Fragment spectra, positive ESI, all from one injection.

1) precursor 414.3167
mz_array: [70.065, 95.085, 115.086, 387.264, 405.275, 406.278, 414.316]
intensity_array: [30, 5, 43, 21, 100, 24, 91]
Fragments with one fitting formula: 115.086 C5H11N2O+, 95.085 C7H11+, 70.065 C4H8N+. No confident formula. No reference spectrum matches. tR 23.8 min.

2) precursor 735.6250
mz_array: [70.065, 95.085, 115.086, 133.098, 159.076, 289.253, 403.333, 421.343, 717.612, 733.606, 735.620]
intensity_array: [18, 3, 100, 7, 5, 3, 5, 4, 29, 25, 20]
Likely formula C44H82N2O6 ([M+H]+, ion C44H83N2O6+). Estimated probability 0.73. tR 23.7 min.
Fragment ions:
  70.065 C4H8N+
  115.086 C5H11N2O+
  133.098 C5H13N2O2+
  159.076 C6H11N2O3+
  403.333 C25H43N2O2+
  421.343 C25H45N2O3+
  717.612 C44H81N2O5+ (H2O lost)
  735.620 C44H83N2O6+ precursor

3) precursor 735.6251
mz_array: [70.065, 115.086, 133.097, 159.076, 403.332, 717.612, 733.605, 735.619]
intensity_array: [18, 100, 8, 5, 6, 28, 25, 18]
Likely formula C44H82N2O6 ([M+H]+, ion C44H83N2O6+). Estimated probability 0.73. tR 23.8 min.
Fragment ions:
  70.065 C4H8N+
  115.086 C5H11N2O+
  133.097 C5H13N2O2+
  159.076 C6H11N2O3+
  403.332 C25H43N2O2+
  717.612 C44H81N2O5+ (H2O lost)
  735.619 C44H83N2O6+ precursor

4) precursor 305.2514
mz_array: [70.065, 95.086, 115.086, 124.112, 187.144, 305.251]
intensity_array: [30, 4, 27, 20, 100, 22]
Fragments with one fitting formula: 70.065 C4H8N+. No confident formula. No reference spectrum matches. tR 23.7 min.

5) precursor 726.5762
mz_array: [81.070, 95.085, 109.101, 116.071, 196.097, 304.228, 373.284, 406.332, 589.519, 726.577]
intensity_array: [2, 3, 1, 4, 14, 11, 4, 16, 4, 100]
Fragments with one fitting formula: 116.071 C5H10NO2+, 109.101 C8H13+, 95.085 C7H11+, 81.070 C6H9+. Formula candidates: C44H76N3O5+ 0.11. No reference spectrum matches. tR 23.7 min.

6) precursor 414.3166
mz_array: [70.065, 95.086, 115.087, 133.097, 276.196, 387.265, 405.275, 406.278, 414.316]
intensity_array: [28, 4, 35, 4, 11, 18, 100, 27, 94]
Fragments with one fitting formula: 115.087 C5H11N2O+, 70.065 C4H8N+. No confident formula. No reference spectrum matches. tR 23.9 min.

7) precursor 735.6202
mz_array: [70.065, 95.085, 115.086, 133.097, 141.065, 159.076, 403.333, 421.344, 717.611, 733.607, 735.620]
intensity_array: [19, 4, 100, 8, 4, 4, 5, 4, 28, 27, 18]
Likely formula C44H82N2O6 ([M+H]+, ion C44H83N2O6+). Estimated probability 0.73. tR 23.8 min.
Fragment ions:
  70.065 C4H8N+
  95.085 C7H11+
  115.086 C5H11N2O+
  133.097 C5H13N2O2+
  403.333 C25H43N2O2+
  421.344 C25H45N2O3+
  717.611 C44H81N2O5+ (H2O lost)
  735.620 C44H83N2O6+ precursor

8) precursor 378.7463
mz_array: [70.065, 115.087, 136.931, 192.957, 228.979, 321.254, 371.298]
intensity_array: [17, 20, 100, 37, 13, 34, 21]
Fragments with one fitting formula: 115.087 C5H11N2O+, 70.065 C4H8N+. No confident formula. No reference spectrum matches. tR 23.9 min.

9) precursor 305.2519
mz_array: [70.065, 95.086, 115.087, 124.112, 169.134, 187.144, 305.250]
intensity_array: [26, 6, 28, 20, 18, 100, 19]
Fragments with one fitting formula: 95.086 C7H11+, 70.065 C4H8N+. No confident formula. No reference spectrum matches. tR 24.0 min.

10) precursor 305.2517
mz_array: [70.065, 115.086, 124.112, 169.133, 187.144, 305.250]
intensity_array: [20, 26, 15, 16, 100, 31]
Fragments with one fitting formula: 70.065 C4H8N+. No confident formula. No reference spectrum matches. tR 23.8 min.

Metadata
Organism: Epibacterium
Instrument: impact II
Preparation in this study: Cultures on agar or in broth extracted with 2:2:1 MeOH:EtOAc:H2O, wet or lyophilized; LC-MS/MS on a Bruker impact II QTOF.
This injection: extract: Lyophilized; medium: broth; strain: Cnat-2-28
Study: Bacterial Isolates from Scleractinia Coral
